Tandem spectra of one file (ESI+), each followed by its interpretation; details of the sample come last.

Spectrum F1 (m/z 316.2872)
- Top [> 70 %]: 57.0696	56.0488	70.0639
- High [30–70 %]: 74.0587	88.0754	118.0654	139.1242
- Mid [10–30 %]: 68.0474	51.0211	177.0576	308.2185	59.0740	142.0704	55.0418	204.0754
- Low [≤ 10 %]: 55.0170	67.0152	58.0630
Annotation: Low-mass fragments fit 88.0754 C4H10NO+, 74.0587 C3H8NO+, 70.0639 C4H8N+, 57.0696 C4H9+, 56.0488 C3H6N+, 55.0170 C3H3O+. Possible markers: 70.0639 (proline immonium). Eluted at 2.3 min.

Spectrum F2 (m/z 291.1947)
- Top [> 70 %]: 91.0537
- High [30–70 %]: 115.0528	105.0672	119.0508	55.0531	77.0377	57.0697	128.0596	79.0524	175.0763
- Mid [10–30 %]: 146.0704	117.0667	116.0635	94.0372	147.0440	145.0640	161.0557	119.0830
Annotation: Tentative composition C18H27O3+. Much of the strong signal is not assigned to this ion. Eluted at 2.4 min.

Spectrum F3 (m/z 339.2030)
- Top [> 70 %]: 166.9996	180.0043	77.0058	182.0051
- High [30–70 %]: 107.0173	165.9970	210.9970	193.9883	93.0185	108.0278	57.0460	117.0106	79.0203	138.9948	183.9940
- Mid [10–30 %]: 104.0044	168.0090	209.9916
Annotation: Tentative composition C21H27N2O2+. A better scan would help confirm this. Much of the strong signal is not assigned to this ion. Eluted at 1.7 min.

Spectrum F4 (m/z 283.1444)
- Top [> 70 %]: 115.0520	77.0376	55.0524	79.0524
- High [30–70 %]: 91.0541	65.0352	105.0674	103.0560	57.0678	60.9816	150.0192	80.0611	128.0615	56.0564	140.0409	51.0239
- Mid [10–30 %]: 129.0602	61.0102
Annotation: Low-mass fragments fit 91.0541 C7H7+, 55.0524 C4H7+, 51.0239 C4H3+. Possible markers: 91.0541 (benzyl or tropylium). Eluted at 2.3 min.

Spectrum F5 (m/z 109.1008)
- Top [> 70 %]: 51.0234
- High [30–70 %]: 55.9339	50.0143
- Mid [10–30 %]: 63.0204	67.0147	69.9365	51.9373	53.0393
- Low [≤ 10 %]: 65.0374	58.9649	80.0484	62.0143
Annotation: Precursor loses C4H8 to 53.0393. Low-mass fragments fit 53.0393 C4H5+, 51.0234 C4H3+. Eluted at 1.7 min.

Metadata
Species: Antarctic bacteria
Acquired on: Agilent QTOF
Medium: CGA
Data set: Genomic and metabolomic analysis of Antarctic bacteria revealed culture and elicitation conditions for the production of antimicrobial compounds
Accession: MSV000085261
